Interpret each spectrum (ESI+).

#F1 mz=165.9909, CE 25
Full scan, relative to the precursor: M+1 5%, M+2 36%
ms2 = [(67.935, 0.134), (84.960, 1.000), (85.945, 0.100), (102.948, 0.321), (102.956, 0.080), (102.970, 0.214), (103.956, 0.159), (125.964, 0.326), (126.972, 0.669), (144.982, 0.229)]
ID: Likely inorganic or metal-containing ion. Retention time: 2104 s.

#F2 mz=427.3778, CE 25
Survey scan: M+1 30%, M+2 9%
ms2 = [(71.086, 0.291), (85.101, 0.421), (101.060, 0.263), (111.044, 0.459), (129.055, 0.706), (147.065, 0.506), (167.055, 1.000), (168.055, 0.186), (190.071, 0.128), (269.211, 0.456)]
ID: Ion C26H51O4+, likely [M+H]+ of C26H50O4; structure open. Retention time: 2112 s.
Chance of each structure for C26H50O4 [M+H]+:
bis(8-methylnonyl) hexanedioate, CC(C)CCCCCCCOC(=O)CCCCC(=O)OCCCCCCCC(C)C, p=0.13
didecyl hexanedioate, CCCCCCCCCCOC(=O)CCCCC(=O)OCCCCCCCCCC, p=0.05
CC(C)CCCC(C)CCOC(=O)CCCCC(=O)OCCC(C)CCCC(C)C (in silico), p=0.04
bis(5-methyl-2-propan-2-ylhexyl) hexanedioate, CC(C)CCC(COC(=O)CCCCC(=O)OCC(CCC(C)C)C(C)C)C(C)C, p=0.04
bis(2-ethyloctyl) hexanedioate, CCCCCCC(CC)COC(=O)CCCCC(=O)OCC(CC)CCCCCC, p=0.04
not listed, p=0.70

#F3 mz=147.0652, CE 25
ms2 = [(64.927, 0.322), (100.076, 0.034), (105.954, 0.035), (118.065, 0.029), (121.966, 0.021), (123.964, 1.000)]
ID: The ion is C6H11O4+. Some main peaks are unassigned, so the spectrum may be mixed. The spectrum may be mixed. Retention time: 2110 s.

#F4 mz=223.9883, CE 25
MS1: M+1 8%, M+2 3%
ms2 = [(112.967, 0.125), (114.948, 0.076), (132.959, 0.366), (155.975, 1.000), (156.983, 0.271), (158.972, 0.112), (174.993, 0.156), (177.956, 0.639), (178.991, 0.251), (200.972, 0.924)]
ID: Likely inorganic or metal-containing ion. Retention time: 2105 s.

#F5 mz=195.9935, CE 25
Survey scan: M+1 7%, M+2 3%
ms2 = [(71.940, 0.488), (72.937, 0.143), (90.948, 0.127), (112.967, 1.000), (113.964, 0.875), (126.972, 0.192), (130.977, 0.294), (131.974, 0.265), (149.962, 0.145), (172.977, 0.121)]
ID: Likely inorganic or metal-containing ion. Retention time: 2107 s.

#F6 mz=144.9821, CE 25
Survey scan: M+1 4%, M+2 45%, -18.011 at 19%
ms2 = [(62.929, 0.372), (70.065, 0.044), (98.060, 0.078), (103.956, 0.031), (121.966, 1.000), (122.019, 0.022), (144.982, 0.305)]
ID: Likely inorganic or metal-containing ion. Retention time: 2109 s.

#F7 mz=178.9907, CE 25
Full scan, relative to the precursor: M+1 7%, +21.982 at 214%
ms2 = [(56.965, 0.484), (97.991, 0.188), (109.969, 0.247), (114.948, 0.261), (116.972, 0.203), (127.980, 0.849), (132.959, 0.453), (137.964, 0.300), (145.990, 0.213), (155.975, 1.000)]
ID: Likely inorganic or metal-containing ion. Retention time: 2108 s.

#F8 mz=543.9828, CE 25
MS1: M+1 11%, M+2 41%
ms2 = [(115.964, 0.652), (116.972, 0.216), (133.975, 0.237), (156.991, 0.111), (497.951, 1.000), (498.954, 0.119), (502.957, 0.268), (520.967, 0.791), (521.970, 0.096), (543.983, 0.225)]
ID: Likely inorganic or metal-containing ion. Retention time: 2108 s.

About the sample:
Sample origin: Homo sapiens
Instrument: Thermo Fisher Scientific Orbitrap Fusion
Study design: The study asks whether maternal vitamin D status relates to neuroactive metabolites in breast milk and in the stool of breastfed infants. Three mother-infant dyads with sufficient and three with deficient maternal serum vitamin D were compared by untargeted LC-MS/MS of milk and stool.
This injection: material: infant stool; extract: methanol; clinical group: maternal vitamin D sufficient (25-D >45 ng/mL); chromatography: Reversed phase; Phenomenex Luna C18 (100 mm x 1 mm, 3-micron, 100 angstrom Pore); sample source: Infant Stool MS Ionization
Study: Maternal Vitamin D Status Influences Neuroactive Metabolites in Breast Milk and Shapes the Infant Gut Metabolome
